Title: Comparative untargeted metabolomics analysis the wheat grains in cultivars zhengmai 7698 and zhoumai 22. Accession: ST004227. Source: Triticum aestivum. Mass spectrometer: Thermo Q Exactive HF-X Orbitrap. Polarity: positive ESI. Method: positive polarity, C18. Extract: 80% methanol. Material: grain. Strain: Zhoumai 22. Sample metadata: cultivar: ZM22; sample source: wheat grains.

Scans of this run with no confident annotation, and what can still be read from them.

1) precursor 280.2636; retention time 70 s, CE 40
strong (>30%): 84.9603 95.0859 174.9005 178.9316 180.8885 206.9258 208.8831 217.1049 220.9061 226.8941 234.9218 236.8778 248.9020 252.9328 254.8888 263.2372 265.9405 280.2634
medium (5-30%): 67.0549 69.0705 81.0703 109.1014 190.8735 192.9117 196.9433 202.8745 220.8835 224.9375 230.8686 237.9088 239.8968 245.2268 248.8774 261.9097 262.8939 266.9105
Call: Tentative composition C18H34NO+. This ion alone may not settle the call. Much of the strong signal is not assigned to this ion. The spectrum may be mixed.

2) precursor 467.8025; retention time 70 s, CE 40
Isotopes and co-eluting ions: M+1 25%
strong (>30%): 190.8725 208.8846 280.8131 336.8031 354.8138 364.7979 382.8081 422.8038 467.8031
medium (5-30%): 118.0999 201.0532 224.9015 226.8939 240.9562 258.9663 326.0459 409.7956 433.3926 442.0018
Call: Likely inorganic or metal-containing ion. (p = 0.80)

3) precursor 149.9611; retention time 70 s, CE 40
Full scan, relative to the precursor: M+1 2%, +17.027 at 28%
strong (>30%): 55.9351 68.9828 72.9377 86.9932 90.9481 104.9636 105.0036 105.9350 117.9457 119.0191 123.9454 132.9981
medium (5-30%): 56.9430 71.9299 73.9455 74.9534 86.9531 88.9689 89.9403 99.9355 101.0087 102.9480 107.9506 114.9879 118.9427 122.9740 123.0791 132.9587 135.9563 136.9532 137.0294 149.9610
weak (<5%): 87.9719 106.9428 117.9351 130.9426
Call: Likely inorganic or metal-containing ion. (p = 0.80)

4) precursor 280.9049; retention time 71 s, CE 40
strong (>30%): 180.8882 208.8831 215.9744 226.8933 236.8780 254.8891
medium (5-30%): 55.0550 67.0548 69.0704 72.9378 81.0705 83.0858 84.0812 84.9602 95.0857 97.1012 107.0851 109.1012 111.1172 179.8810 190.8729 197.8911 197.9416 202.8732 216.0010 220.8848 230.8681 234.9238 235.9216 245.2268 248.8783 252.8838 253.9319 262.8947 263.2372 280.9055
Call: Likely inorganic or metal-containing ion. (p = 0.80) The spectrum may be mixed.

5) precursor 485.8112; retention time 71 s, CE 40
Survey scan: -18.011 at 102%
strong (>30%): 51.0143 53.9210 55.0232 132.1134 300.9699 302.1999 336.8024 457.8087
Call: Likely inorganic or metal-containing ion. A better scan would help confirm this. (p = 0.78)

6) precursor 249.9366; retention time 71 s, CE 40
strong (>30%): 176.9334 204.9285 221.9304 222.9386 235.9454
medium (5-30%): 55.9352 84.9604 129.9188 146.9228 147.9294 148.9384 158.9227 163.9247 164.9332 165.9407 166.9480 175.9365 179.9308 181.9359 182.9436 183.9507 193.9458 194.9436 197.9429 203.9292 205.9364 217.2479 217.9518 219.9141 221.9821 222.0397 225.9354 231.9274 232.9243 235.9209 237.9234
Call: Likely inorganic or metal-containing ion. (p = 0.80) The spectrum may be mixed.

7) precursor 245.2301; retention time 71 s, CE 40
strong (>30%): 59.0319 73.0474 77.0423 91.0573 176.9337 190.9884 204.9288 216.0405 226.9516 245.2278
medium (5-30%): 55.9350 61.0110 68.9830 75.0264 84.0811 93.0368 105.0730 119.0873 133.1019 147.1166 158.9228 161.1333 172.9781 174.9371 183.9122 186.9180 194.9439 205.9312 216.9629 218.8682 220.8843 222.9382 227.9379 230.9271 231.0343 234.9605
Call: No formula scored well. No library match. The spectrum may be mixed.

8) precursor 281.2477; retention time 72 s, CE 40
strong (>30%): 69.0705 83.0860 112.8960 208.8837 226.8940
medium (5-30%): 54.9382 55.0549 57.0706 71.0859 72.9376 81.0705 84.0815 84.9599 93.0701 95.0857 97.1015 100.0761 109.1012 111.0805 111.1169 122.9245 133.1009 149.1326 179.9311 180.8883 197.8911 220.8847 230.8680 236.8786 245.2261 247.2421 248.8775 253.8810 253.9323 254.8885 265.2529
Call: Tentative composition C18H33O2+. This spectrum alone may not be enough to confirm it. Much of the strong signal is not assigned to this ion. The spectrum may be mixed.

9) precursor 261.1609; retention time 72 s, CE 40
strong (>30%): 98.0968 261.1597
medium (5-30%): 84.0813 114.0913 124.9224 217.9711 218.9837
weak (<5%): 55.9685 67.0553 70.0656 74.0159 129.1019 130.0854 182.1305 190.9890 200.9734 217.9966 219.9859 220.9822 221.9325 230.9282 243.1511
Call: Tentative composition C15H21N2O2+. A better scan would help confirm this. (p = 0.72) The spectrum may be mixed.
Peak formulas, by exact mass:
70.0656 C4H8N+
84.0813 C5H10N+
98.0968 C6H12N+
114.0913 C6H12NO+
129.1019 C6H13N2O+
261.1597 C15H21N2O2+ precursor

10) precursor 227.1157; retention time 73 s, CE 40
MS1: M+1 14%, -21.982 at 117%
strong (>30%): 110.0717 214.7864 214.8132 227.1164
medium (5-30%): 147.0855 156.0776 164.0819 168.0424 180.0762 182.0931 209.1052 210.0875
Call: Ion formula C9H20KN2O2+; adduct and structure open. This ion alone may not settle the call.

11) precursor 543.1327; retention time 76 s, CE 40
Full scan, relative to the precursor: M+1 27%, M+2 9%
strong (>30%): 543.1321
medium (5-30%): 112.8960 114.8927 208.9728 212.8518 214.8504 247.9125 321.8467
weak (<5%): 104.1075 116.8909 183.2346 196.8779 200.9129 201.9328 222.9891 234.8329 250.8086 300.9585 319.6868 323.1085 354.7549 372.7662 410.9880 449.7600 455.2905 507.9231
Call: Tentative composition C21H28NaO15+. A better scan would help confirm this.

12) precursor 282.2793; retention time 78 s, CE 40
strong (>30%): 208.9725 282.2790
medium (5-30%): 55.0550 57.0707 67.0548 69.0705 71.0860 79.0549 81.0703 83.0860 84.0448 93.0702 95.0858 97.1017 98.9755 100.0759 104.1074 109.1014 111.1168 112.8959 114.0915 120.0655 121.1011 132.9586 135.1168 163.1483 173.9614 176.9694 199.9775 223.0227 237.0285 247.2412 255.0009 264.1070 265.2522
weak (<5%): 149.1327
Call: Ion formula C18H36NO+; adduct and structure open. The spectrum may be mixed.

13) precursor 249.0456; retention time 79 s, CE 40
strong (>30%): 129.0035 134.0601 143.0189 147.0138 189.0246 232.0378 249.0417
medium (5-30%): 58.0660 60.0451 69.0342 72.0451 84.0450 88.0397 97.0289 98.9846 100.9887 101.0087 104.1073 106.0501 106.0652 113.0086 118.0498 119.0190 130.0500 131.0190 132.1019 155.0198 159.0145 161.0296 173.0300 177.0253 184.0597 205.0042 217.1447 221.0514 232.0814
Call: Losses from the precursor: C2H4O2 to 189.0246. Fragments with one fitting formula: 106.0652 C7H8N+. No formula scored well. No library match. The spectrum may be mixed.

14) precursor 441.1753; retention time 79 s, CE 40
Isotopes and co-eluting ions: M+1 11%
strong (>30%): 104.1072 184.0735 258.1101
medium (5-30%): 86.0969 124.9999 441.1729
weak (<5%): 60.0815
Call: Fragments with one fitting formula: 104.1072 C5H14NO+, 86.0969 C5H12N+. Formula candidates: C13H35N2O10P2+ (score 0.35, explains 91%). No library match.

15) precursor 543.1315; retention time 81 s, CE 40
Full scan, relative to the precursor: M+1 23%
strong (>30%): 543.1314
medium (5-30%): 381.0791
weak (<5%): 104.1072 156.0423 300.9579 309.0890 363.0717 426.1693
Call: C21H28NaO15+; most likely C21H28O15 as [M+Na]+. No structure assigned. A better scan would help confirm this. (p = 0.89).
Peak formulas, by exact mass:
156.0423 C7H8O4+•
381.0791 C15H18NaO10+
543.1314 C21H28NaO15+ precursor
